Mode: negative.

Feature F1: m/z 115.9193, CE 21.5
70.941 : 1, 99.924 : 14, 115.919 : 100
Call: Reads as inorganic or metal-containing ion. This scan alone may not settle the call. RT 1942 s.

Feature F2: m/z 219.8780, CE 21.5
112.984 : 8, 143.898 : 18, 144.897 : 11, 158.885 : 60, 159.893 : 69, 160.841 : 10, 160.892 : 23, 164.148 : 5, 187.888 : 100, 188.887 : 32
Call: Reads as inorganic or metal-containing ion. RT 1943 s.

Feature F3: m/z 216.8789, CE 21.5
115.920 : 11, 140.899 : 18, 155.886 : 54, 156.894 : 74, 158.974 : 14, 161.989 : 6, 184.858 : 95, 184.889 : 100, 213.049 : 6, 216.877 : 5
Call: Reads as inorganic or metal-containing ion. RT 1943 s.

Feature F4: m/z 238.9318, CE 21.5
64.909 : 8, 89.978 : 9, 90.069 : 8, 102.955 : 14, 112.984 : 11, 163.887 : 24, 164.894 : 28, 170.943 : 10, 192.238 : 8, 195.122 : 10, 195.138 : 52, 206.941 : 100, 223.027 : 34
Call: Reads as inorganic or metal-containing ion. RT 1943 s.

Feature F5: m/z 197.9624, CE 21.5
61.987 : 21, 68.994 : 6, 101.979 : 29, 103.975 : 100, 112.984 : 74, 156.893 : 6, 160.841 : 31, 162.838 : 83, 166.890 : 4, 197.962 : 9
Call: Reads as inorganic or metal-containing ion. The spectrum may be mixed. RT 1944 s.

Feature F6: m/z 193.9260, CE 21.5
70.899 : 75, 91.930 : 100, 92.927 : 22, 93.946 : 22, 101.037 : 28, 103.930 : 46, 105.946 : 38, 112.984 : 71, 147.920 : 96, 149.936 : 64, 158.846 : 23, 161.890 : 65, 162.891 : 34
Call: Reads as inorganic or metal-containing ion. The spectrum may be mixed. RT 1944 s.

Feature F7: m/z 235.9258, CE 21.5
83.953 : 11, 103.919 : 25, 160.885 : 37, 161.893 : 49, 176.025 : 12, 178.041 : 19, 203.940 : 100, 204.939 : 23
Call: Reads as inorganic or metal-containing ion. RT 1945 s.

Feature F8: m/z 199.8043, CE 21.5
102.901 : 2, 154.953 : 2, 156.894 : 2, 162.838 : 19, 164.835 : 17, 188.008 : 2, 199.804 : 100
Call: Reads as inorganic or metal-containing ion. RT 1946 s.

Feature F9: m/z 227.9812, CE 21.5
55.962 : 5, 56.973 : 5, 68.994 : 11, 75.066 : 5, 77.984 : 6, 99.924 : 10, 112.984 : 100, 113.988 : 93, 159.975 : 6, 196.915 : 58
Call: Reads as inorganic or metal-containing ion. RT 1946 s.

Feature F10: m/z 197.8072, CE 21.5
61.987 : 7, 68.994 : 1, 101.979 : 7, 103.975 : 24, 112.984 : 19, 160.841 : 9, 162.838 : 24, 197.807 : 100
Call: Reads as inorganic or metal-containing ion. The spectrum may be mixed. RT 1947 s.

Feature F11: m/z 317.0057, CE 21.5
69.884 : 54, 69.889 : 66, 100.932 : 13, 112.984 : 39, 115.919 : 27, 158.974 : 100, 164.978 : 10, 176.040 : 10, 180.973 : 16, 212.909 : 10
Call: Reads as inorganic or metal-containing ion. RT 1947 s.

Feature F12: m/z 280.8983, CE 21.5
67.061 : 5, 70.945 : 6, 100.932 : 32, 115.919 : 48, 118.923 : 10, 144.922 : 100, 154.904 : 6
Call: Reads as inorganic or metal-containing ion. RT 1947 s.

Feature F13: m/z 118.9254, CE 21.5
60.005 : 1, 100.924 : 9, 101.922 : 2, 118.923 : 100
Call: Reads as inorganic or metal-containing ion. This scan alone may not settle the call. The spectrum may be mixed. RT 1947 s.

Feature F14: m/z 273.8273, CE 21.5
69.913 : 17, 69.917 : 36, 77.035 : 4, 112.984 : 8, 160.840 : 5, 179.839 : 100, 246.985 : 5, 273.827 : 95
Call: Reads as inorganic or metal-containing ion. This scan alone may not settle the call. RT 1948 s.

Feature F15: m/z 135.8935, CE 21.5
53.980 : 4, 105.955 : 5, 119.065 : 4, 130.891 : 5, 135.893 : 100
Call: Reads as inorganic or metal-containing ion. RT 1948 s.

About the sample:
Organism: Solanum lycopersicum
MS platform: Thermo Q Exactive Plus Orbitrap
Material: roots
Extract: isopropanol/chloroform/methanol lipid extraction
Strain: Moneymaker
Method: C30 reversed phase, negative mode
Treatment: hypoxia (48 h waterlogging)
Run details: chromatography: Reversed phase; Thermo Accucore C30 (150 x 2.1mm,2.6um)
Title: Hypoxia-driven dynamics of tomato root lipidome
